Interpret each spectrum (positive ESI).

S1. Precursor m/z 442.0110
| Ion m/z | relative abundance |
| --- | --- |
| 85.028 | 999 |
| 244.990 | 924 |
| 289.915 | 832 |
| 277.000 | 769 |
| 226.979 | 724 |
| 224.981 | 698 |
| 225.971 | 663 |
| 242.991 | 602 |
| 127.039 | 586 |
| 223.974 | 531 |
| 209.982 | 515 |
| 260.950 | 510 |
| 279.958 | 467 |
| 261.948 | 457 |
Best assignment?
Reads as inorganic or metal-containing ion. Confidence 0.65. tR 0.4 min.

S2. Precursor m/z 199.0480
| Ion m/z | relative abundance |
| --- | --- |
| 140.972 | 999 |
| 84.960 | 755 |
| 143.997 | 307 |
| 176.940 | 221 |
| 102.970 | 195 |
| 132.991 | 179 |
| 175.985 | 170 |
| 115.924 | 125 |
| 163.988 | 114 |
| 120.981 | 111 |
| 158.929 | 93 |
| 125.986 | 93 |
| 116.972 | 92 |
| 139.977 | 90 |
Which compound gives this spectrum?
Reads as calcium adduct ion (CaC3H12N4O2Na+). Confidence 0.63. tR 0.3 min.

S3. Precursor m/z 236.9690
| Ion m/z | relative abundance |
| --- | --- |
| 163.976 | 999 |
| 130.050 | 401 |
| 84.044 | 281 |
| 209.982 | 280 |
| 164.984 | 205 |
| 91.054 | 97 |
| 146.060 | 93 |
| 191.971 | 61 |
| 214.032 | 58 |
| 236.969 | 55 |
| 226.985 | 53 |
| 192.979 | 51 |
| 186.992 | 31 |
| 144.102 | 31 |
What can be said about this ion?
Reads as iron adduct ion (FeC5H9O7+). Confidence 0.73. tR 0.4 min.

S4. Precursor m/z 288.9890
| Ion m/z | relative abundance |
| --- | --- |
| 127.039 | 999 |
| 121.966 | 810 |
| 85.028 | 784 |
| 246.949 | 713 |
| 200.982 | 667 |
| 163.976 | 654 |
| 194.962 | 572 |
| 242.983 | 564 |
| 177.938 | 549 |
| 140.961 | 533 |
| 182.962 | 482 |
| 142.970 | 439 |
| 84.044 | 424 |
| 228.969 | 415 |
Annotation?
Reads as inorganic or metal-containing ion. Confidence 0.80. tR 0.4 min.

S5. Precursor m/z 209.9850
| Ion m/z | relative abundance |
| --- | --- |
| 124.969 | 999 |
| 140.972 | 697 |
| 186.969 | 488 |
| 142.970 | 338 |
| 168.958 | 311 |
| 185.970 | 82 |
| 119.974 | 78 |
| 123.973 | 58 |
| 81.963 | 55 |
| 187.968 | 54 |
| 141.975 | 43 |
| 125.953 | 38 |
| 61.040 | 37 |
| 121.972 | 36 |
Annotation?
Reads as inorganic or metal-containing ion. Confidence 0.80. tR 0.3 min.

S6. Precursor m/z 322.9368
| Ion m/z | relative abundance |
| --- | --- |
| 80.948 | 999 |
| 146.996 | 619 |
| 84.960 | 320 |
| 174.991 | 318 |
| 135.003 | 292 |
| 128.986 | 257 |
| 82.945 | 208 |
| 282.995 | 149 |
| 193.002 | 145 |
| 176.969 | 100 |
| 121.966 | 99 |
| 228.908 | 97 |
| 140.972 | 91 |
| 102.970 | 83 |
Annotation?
Reads as inorganic or metal-containing ion. Confidence 0.65. tR 0.3 min.

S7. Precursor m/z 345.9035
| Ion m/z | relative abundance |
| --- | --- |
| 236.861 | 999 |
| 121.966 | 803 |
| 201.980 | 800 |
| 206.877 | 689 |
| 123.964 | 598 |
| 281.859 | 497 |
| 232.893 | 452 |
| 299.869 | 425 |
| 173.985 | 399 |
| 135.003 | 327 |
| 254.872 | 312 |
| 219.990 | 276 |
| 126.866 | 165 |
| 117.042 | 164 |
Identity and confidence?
Reads as inorganic or metal-containing ion. Confidence 0.65. tR 0.3 min.

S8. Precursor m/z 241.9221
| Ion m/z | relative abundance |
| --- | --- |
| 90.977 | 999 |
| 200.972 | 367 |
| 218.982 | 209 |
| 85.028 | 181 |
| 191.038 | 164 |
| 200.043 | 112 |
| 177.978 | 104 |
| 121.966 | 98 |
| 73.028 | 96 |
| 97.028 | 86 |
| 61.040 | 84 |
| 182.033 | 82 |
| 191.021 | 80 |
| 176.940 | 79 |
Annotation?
Formula: undetermined. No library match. tR 0.3 min.

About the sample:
Source given for the study: built environment
Instrument: Q Exactive
Material: metal surface swab
Method: C18 positive ESI Q Exactive Plus
Surface location: building_door_handle
Setting: teaching building
Extract: 50% ethanol
Study: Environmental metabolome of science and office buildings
